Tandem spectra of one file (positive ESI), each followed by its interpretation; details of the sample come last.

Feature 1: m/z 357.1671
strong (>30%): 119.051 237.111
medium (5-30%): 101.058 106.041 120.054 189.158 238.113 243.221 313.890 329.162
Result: Tentative composition C21H25O5+. This scan alone may not settle the call. Much of the strong signal is not assigned to this ion. Retention time: 5.5 min.

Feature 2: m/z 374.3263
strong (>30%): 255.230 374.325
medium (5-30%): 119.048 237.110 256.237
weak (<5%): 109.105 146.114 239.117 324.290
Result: [M]+ of C21H44NO4; a weak lead is bis(2-hydroxyethyl)-methyl-(2-tetradecanoyloxyethyl)azanium, CCCCCCCCCCCCCC(=O)OCC[N+](C)(CCO)CCO or something close to it. Retention time: 5.5 min.
Assigned peaks: 374.325: C21H44NO4+ precursor | 255.230: C16H31O2+ | 119.048: C8H7O+
Chance of each structure for C21H44NO4 [M]+: 0.57 bis(2-hydroxyethyl)-methyl-(2-tetradecanoyloxyethyl)azanium, CCCCCCCCCCCCCC(=O)OCC[N+](C)(CCO)CCO | 0.43 none of these

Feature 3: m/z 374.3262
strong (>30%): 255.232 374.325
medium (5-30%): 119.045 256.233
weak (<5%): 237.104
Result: Tentative composition C21H44NO4+. This scan alone may not settle the call. Retention time: 5.5 min.
Assigned peaks: 374.325: C21H44NO4+ precursor | 255.232: C16H31O2+

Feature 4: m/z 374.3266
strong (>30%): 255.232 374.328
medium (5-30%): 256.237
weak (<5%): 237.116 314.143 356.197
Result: Tentative composition C21H44NO4+. This scan alone may not settle the call. Retention time: 5.5 min.
Assigned peaks: 374.328: C21H44NO4+ precursor | 255.232: C16H31O2+

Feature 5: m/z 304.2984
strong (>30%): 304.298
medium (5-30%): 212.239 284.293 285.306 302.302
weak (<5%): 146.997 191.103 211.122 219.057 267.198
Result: [M]+ of C21H38N; a weak lead is Benzododecinium, CCCCCCCCCCCC[N+](C)(C)Cc1ccccc1 or something close to it. Retention time: 5.6 min.

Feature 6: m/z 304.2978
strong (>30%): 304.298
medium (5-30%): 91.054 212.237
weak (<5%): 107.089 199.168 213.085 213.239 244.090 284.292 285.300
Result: The ion is C21H38N+. Class: Benzene and substituted derivatives. This scan alone may not settle the call. Retention time: 5.7 min.
Assigned peaks: 304.298: C21H38N+ precursor | 212.237: C14H30N+ | 91.054: C7H7+

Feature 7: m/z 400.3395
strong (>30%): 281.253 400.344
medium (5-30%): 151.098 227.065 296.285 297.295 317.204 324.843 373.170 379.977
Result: Tentative composition C23H46NO4+. This scan alone may not settle the call. Much of the strong signal is not assigned to this ion. Retention time: 5.7 min.

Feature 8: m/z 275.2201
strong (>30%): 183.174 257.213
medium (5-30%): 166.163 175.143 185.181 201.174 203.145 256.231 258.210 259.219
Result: Tentative composition C15H31O4+. Retention time: 5.7 min.

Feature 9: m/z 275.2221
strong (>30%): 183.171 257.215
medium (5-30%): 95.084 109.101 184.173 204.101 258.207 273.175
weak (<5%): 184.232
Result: The ion is C15H31O4+. This scan alone may not settle the call. Much of the strong signal is not assigned to this ion. Retention time: 5.8 min.

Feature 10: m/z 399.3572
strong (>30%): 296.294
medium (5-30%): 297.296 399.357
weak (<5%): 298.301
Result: Likely pendecamaine, CCCCCCCCCCCCCCCC(=O)NCCC[N+](C)(C)CC(=O)[O-] or a close isomer (C23H46N2O3, [M+H]+). Class: Carboxylic acids and derivatives. Retention time: 5.9 min.
Assigned peaks: 399.357: C23H47N2O3+ precursor | 296.294: C19H38NO+
Chance of each structure for C23H46N2O3 [M+H]+: 0.80 pendecamaine, CCCCCCCCCCCCCCCC(=O)NCCC[N+](C)(C)CC(=O)[O-] | 0.20 none of these

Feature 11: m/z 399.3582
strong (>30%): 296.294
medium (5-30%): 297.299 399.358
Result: Likely pendecamaine, CCCCCCCCCCCCCCCC(=O)NCCC[N+](C)(C)CC(=O)[O-] or a close isomer (C23H46N2O3, [M+H]+). Class: Carboxylic acids and derivatives. Retention time: 5.9 min.
Assigned peaks: 399.358: C23H47N2O3+ precursor | 296.294: C19H38NO+
Chance of each structure for C23H46N2O3 [M+H]+: 0.80 pendecamaine, CCCCCCCCCCCCCCCC(=O)NCCC[N+](C)(C)CC(=O)[O-] | 0.20 none of these

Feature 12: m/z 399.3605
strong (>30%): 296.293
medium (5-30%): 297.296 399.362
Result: Likely pendecamaine, CCCCCCCCCCCCCCCC(=O)NCCC[N+](C)(C)CC(=O)[O-] or a close isomer (C23H46N2O3, [M+H]+). Class: Carboxylic acids and derivatives. Retention time: 5.9 min.
Assigned peaks: 399.362: C23H47N2O3+ precursor | 296.293: C19H38NO+
Chance of each structure for C23H46N2O3 [M+H]+: 0.80 pendecamaine, CCCCCCCCCCCCCCCC(=O)NCCC[N+](C)(C)CC(=O)[O-] | 0.20 none of these

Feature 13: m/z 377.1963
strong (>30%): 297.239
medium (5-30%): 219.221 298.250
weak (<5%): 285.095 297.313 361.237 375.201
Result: C16H34NaO6S+; most likely C16H34O6S as [M+Na]+. No structure assigned. This scan alone may not settle the call. Retention time: 5.9 min.
Assigned peaks: 297.239: C16H34NaO3+
Chance of each structure for C16H34O6S [M+Na]+: 0.32 2-(2-dodecoxyethoxy)ethyl hydrogen sulfate, CCCCCCCCCCCCOCCOCCOS(=O)(=O)O | 0.68 none of these

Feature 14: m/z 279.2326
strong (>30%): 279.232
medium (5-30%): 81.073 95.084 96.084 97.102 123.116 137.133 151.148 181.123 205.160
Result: The ion is C18H31O2+. Retention time: 5.9 min.

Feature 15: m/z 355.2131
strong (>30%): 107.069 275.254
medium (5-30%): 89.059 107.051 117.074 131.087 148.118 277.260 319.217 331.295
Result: Tentative composition C16H35O6S+. This scan alone may not settle the call. Retention time: 5.9 min.

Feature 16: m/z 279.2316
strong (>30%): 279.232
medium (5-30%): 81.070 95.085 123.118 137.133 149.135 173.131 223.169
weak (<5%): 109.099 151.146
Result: The ion is C18H31O2+. Class: Fatty Acyls. Retention time: 5.9 min.
Assigned peaks: 279.232: C18H31O2+ precursor | 223.169: C14H23O2+ | 137.133: C10H17+ | 95.085: C7H11+ | 81.070: C6H9+

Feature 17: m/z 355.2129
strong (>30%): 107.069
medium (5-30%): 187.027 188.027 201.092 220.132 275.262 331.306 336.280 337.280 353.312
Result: [M+H]+ of C16H34O6S; a weak lead is 2-(2-dodecoxyethoxy)ethyl hydrogen sulfate, CCCCCCCCCCCCOCCOCCOS(=O)(=O)O or something close to it. Class: Organic sulfuric acids and derivatives. This scan alone may not settle the call. Retention time: 5.9 min.
Assigned peaks: 187.027: C4H11O6S+ | 107.069: C4H11O3+
Chance of each structure for C16H34O6S [M+H]+: 0.69 2-(2-dodecoxyethoxy)ethyl hydrogen sulfate, CCCCCCCCCCCCOCCOCCOS(=O)(=O)O | 0.31 none of these

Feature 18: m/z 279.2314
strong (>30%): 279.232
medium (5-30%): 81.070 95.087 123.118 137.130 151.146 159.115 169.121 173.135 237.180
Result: The ion is C18H31O2+. This scan alone may not settle the call. Retention time: 5.9 min.

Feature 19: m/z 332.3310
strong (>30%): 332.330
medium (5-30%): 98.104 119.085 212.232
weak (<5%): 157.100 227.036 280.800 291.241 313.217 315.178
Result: The ion is C23H42N+. This scan alone may not settle the call. Retention time: 6.0 min.

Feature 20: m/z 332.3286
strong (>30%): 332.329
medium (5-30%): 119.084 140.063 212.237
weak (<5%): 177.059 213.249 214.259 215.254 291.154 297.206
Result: The ion is C23H42N+. This scan alone may not settle the call. Retention time: 6.0 min.

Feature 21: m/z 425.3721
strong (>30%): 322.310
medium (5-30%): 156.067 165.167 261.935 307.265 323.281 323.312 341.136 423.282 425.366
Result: [M+H]+ of C25H48N2O3; a weak lead is CCCCCCCCC=CCCCCCCCC(=O)NCCC[N+](C)(C)CC(=O)[O-] or something close to it. Retention time: 6.0 min.
Assigned peaks: 322.310: C21H40NO+ | 307.265: C20H35O2+
Chance of each structure for C25H48N2O3 [M+H]+: 0.56 CCCCCCCCC=CCCCCCCCC(=O)NCCC[N+](C)(C)CC(=O)[O-] | 0.44 none of these

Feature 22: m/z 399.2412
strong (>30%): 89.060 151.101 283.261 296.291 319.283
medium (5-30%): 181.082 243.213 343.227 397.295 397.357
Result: [M+H]+ of C18H38O7S; a weak lead is 2-[2-(2-dodecoxyethoxy)ethoxy]ethyl hydrogen sulfate, CCCCCCCCCCCCOCCOCCOCCOS(=O)(=O)O or something close to it. Much of the strong signal is not assigned to this ion. Retention time: 6.0 min.

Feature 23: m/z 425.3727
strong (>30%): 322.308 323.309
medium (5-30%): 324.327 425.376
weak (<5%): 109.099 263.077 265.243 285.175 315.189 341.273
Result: [M+H]+ of C25H48N2O3; a weak lead is CCCCCCCCC=CCCCCCCCC(=O)NCCC[N+](C)(C)CC(=O)[O-] or something close to it. This scan alone may not settle the call. Retention time: 6.0 min.
Assigned peaks: 425.376: C25H49N2O3+ precursor | 324.327: C21H42NO+ | 322.308: C21H40NO+
Chance of each structure: 0.52 CCCCCCCCC=CCCCCCCCC(=O)NCCC[N+](C)(C)CC(=O)[O-] as [M+H]+ | 0.07 CCCCCCCCC=CCCCCCCCC(=O)NCCC[N+](C)(C)CC(=O)O as [M]+ | 0.41 none of these

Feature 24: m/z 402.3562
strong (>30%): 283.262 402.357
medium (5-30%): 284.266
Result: Likely 2-hexadecanoyloxyethyl-bis(2-hydroxyethyl)-methylazanium, CCCCCCCCCCCCCCCC(=O)OCC[N+](C)(CCO)CCO or a close isomer (C23H48NO4, [M]+). Retention time: 6.0 min.
Assigned peaks: 402.357: C23H48NO4+ precursor | 283.262: C18H35O2+
Chance of each structure: 0.70 2-hexadecanoyloxyethyl-bis(2-hydroxyethyl)-methylazanium, CCCCCCCCCCCCCCCC(=O)OCC[N+](C)(CCO)CCO as [M]+ | 0.03 2-[2-[2-(methylamino)ethoxy]ethoxy]ethyl hexadecanoate, CCCCCCCCCCCCCCCC(=O)OCCOCCOCCNC as [M+H]+ | 0.27 none of these

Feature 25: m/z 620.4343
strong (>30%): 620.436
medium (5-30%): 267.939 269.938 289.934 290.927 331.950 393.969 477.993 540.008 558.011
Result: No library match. Formula: undetermined. Retention time: 6.1 min.

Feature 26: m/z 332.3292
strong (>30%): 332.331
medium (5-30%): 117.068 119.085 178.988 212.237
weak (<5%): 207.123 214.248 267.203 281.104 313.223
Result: [M]+ of C23H42N; a weak lead is Benzyl-dimethyl-tetradecylammonium, CCCCCCCCCCCCCC[N+](C)(C)Cc1ccccc1 or something close to it. This scan alone may not settle the call. Retention time: 6.1 min.
Assigned peaks: 332.331: C23H42N+ precursor | 212.237: C14H30N+ | 119.085: C9H11+

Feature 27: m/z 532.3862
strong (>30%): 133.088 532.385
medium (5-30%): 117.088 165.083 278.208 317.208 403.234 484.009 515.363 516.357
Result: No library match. Formula: undetermined. Retention time: 6.1 min.

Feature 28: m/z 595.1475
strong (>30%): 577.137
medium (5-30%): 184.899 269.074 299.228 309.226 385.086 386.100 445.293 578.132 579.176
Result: Tentative composition C30H27O13+. This scan alone may not settle the call. Retention time: 6.1 min.
Assigned peaks: 577.137: C30H25O12+

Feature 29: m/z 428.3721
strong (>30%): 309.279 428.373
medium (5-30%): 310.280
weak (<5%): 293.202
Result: The ion is C25H50NO4+. This scan alone may not settle the call. Retention time: 6.1 min.
Assigned peaks: 428.373: C25H50NO4+ precursor | 309.279: C20H37O2+
Chance of each structure for C25H50NO4 [M]+: 0.10 CCCCCCCCC=CCCCCCCCC(=O)OCC[N+](C)(CCO)CCO | 0.05 CCCCCCCCCCCCCCCC(CC(=O)OCC[N+](C)(C)C)OC(C)=O (in silico) | 0.85 none of these

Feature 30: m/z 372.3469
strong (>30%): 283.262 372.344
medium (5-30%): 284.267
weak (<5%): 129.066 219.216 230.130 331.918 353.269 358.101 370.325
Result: The ion is C22H46NO3+. This scan alone may not settle the call. Retention time: 6.1 min.
Assigned peaks: 372.344: C22H46NO3+ precursor | 283.262: C18H35O2+

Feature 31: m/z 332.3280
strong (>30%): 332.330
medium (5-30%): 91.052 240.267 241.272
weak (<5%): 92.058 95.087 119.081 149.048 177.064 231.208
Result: The ion is C23H42N+. This scan alone may not settle the call. Retention time: 6.2 min.

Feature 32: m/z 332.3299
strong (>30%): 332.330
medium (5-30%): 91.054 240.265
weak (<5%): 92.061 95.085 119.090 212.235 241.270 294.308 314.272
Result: The ion is C23H42N+. This scan alone may not settle the call. Retention time: 6.2 min.

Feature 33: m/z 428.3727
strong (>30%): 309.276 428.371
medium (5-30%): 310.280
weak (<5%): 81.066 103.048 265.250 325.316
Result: The ion is C25H50NO4+. This scan alone may not settle the call. Retention time: 6.2 min.
Assigned peaks: 428.371: C25H50NO4+ precursor | 309.276: C20H37O2+
Chance of each structure for C25H50NO4 [M]+: 0.10 CCCCCCCCC=CCCCCCCCC(=O)OCC[N+](C)(CCO)CCO | 0.05 CCCCCCCCCCCCCCCC(CC(=O)OCC[N+](C)(C)C)OC(C)=O (in silico) | 0.85 none of these

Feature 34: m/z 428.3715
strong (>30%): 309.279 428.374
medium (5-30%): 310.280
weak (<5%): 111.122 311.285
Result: The ion is C25H50NO4+. This scan alone may not settle the call. Retention time: 6.2 min.
Assigned peaks: 428.374: C25H50NO4+ precursor | 309.279: C20H37O2+

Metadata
Species: Homo sapiens
Acquired on: maXis
Preparation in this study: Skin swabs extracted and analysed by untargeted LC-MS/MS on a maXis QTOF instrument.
Material: skin swab
Clinical group: psoriasis
Title: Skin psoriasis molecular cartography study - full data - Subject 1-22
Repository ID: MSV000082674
